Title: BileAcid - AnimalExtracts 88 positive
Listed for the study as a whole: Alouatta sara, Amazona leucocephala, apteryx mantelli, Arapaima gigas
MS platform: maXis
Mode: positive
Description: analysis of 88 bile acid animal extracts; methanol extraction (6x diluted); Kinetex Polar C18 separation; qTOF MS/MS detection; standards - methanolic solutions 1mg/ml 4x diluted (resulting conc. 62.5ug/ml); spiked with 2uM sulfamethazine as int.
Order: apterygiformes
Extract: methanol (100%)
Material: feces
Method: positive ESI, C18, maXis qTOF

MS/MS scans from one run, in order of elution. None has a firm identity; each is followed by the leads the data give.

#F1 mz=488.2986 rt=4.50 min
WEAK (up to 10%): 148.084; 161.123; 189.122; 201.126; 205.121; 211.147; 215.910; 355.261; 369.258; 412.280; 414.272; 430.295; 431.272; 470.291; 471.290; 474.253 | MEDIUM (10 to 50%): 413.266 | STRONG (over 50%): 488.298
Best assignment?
Likely formula C26H43NO6 ([M+Na]+, ion C26H43NNaO6+).

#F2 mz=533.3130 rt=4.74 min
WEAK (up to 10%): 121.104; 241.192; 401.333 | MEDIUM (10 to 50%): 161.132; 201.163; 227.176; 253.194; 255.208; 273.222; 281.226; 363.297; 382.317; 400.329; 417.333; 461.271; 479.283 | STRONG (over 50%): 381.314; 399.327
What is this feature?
Composition C27H49O8S+; not identified further. A better scan would help confirm this. Much of the strong signal is not assigned to this ion.

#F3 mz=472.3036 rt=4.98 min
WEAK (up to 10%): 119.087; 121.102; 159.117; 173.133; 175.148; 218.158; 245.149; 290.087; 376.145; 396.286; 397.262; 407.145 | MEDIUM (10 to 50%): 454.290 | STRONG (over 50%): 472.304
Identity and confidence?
Composition C26H43NNaO5+; not identified further. Another ion of the same compound would help confirm this.

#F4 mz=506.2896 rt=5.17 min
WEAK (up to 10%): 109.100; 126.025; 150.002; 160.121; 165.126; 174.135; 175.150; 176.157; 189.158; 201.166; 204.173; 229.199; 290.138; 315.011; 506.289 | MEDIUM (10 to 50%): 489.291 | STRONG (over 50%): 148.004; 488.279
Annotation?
Tentatively Taurolithocholic acid, CC(CCC(=O)NCCS(=O)(=O)O)C1CCC2C3CCC4CC(O)CCC4(C)C3CCC12C or a related isomer (C26H45NO5S, [M+Na]+). A better scan would help confirm this.

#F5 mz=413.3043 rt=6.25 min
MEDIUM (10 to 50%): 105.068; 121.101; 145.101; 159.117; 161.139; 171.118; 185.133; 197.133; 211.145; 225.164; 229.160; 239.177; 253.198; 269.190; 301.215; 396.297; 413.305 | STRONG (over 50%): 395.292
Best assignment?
Composition C27H41O3+; not identified further.

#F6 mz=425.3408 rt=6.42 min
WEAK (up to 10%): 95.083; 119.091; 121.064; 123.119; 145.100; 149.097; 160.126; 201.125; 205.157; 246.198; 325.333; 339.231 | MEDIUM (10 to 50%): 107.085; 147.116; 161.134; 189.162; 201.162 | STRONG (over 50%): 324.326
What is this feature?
Ion formula probably C29H45O2+. Much of the strong signal is not assigned to this ion.

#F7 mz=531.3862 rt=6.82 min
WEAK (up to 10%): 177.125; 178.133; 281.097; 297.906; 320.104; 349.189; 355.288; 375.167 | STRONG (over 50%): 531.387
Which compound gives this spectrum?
Composition C27H56NaO8+; not identified further. Another ion of the same compound would help confirm this.

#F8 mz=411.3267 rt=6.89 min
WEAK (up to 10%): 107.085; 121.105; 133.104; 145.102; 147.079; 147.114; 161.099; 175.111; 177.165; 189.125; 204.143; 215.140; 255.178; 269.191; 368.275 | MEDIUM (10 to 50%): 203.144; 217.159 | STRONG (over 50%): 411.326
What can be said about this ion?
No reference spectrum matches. Ranked ion formulas (unconfirmed): C28H43O2+, score 0.40. By mass alone: 145.102 C11H13+.

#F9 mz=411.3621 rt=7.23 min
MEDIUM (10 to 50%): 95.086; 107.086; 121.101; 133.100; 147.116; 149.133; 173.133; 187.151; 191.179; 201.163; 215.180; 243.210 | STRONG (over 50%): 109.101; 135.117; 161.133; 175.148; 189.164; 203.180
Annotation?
Likely formula C29H46O ([M+H]+, ion C29H47O+). Likely class: Prenol lipids.
Candidates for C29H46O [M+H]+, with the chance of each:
CC1(C)CCC2CCC3(C)C(=CCC4C5(C)CCC(=O)C(C)(C)C5CCC43C)C2C1: 0.29
CC1CCC2(C)CCC3(C)C(=CCC4C5(C)CCC(=O)C(C)C5CCC43C)C2C1C: 0.03
not listed: 0.68

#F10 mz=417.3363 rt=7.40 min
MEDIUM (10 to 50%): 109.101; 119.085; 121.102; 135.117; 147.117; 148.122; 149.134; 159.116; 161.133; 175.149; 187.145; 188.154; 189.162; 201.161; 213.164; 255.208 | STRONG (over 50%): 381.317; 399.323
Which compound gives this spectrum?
Composition C27H45O3+; not identified further.

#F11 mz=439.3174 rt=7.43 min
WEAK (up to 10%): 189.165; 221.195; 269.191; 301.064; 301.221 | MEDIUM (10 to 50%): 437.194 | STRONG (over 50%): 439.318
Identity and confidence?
Composition C27H44NaO3+; not identified further. Another ion of the same compound would help confirm this.

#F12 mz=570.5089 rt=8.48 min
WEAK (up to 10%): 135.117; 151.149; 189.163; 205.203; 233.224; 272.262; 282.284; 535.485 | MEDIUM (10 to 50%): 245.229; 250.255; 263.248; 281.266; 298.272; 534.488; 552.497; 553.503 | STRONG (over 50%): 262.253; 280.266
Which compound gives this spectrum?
Ion formula probably C34H68NO5+. This spectrum alone may not be enough to confirm it.

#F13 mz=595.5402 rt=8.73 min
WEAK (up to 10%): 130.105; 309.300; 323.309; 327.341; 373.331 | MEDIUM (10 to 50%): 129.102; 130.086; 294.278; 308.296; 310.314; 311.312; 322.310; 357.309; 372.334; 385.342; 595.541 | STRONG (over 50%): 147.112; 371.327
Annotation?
Tentatively 6-(hexadecanoylamino)-2-(tetradecanoylamino)hexanoic acid, CCCCCCCCCCCCCCCC(=O)NCCCCC(NC(=O)CCCCCCCCCCCCC)C(=O)O or a related isomer (C36H70N2O4, [M+H]+). Likely class: Carboxylic acids and derivatives.
Candidates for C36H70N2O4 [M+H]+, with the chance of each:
6-(hexadecanoylamino)-2-(tetradecanoylamino)hexanoic acid, CCCCCCCCCCCCCCCC(=O)NCCCCC(NC(=O)CCCCCCCCCCCCC)C(=O)O: 0.34
2-(hexadecanoylamino)-6-(tetradecanoylamino)hexanoic acid, CCCCCCCCCCCCCCCC(=O)NC(CCCCNC(=O)CCCCCCCCCCCCC)C(=O)O: 0.34
6-(dodecanoylamino)-2-(octadecanoylamino)hexanoic acid, CCCCCCCCCCCCCCCCCC(=O)NC(CCCCNC(=O)CCCCCCCCCCC)C(=O)O: 0.03
not listed: 0.29

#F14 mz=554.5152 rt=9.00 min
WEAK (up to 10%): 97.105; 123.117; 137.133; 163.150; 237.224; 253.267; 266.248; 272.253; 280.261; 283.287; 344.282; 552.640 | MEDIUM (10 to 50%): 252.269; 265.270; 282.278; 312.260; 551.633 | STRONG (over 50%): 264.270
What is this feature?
Tentatively the lipid Cer 34:1;O3 (C34H67NO4, [M+H]+).

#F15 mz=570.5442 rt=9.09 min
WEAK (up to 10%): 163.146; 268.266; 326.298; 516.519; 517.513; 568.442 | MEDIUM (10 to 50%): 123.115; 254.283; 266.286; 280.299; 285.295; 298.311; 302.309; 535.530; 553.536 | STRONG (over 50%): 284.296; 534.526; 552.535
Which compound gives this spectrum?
Tentatively the lipid Cer 35:0;O3 (C35H71NO4, [M+H]+).
